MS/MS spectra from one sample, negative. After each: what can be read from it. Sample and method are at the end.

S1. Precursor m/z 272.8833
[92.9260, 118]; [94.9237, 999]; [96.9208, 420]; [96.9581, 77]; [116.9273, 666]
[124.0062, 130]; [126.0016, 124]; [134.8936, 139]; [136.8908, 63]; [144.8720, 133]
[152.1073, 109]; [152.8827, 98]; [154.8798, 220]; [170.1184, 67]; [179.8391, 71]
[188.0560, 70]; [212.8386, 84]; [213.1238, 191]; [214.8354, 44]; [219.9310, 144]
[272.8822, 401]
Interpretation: Reads as inorganic or metal-containing ion. Estimated probability 0.65. Retention time: 0.8 min. CE 25.

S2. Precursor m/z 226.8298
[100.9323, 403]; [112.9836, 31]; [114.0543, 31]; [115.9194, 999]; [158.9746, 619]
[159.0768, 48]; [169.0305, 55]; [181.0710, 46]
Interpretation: Reads as inorganic or metal-containing ion. Estimated probability 0.65. Retention time: 0.8 min. CE 25.

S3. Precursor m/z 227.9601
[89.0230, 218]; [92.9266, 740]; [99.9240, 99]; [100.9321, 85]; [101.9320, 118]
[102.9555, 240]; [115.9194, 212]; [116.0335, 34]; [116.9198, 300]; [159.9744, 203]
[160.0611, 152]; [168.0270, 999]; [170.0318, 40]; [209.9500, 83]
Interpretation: Reads as inorganic or metal-containing ion. Estimated probability 0.65. Retention time: 0.8 min. CE 25.

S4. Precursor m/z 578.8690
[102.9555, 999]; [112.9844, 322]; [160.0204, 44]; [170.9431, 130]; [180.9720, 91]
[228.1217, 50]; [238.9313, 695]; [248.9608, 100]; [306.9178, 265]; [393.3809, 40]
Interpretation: Reads as inorganic or metal-containing ion. Estimated probability 0.80. Retention time: 0.8 min. CE 25.

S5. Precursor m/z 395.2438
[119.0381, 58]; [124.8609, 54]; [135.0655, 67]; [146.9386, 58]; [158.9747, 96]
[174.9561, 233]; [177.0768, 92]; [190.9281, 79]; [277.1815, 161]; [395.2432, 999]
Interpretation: Ion formula C22H35O6-; adduct and structure open. Retention time: 1.0 min. CE 25.

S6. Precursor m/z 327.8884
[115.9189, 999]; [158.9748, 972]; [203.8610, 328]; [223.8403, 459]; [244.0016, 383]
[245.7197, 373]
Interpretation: Reads as inorganic or metal-containing ion. Estimated probability 0.65. Retention time: 1.3 min. CE 25.

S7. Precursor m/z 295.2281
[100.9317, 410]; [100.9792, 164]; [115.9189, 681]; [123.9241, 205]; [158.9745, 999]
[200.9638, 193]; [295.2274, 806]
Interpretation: Ion formula probably C18H31O3-. Much of the strong signal is not assigned to this ion. The spectrum may be mixed. Retention time: 1.3 min. CE 25.

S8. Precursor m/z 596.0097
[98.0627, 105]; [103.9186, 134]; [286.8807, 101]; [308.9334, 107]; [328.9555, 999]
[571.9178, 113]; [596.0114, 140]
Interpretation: Reads as inorganic or metal-containing ion. Estimated probability 0.65. Retention time: 1.8 min. CE 25.

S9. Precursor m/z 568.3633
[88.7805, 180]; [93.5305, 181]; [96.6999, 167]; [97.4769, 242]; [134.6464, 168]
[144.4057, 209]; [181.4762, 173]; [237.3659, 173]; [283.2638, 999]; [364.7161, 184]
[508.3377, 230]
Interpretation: Likely the lipid LPC 18:0 (C26H54NO7P, [M+HCOO]-). Much of the strong signal is not assigned to this ion. Retention time: 2.3 min. CE 25.

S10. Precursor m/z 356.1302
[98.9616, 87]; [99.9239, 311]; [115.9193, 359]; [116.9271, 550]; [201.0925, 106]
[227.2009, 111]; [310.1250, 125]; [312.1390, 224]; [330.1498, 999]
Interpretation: Mass differences fit CO2 to 312.1390, CH2O2 to 310.1250. Retention time: 2.6 min. CE 25.

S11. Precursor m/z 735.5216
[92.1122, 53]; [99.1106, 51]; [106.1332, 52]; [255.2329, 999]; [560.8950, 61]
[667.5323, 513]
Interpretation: Ranked ion formulas (unconfirmed): C46H71O7- 0.66. Top candidate: [M-H]- of C46H72O7. Retention time: 2.8 min. CE 25.

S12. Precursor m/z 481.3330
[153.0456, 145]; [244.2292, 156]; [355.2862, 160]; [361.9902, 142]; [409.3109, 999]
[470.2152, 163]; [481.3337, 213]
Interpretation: Ranked ion formulas (unconfirmed): C31H45O4- 0.63. Top candidate: [M-H]- of C31H46O4. Under C31H45O4-: fragments: 409.3109 C28H41O2-, 355.2862 C21H39O4-. Retention time: 3.4 min. CE 25.

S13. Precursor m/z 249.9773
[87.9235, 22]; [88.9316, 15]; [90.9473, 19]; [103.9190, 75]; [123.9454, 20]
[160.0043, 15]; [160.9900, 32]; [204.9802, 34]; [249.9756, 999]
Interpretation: Reads as inorganic or metal-containing ion. Estimated probability 0.80. Retention time: 3.5 min. CE 25.

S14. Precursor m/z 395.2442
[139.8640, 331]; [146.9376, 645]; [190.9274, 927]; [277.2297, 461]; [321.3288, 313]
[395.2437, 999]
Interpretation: Ion formula probably C22H35O6-. Much of the strong signal is not assigned to this ion. Retention time: 3.7 min. CE 25.

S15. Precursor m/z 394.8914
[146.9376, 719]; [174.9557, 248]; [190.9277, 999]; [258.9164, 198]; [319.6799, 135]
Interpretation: Reads as inorganic or metal-containing ion. Estimated probability 0.65. Retention time: 3.9 min. CE 25.

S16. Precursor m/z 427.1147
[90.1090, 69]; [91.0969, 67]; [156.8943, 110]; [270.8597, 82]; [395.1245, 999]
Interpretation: Ranked ion formulas (unconfirmed): C21H19N2O8- 0.33. Retention time: 3.9 min. CE 25.

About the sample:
Acquired on: Thermo Q Exactive Orbitrap
Sample: run type: pooled QC; method: negative ion mode; sample source: Renal cancer cells (RCC4) Factor Value[Ion; chromatography: Reversed phase; ACQUITY UPLC CSH C18 (150 x 2.1mm,1.7um)
Title: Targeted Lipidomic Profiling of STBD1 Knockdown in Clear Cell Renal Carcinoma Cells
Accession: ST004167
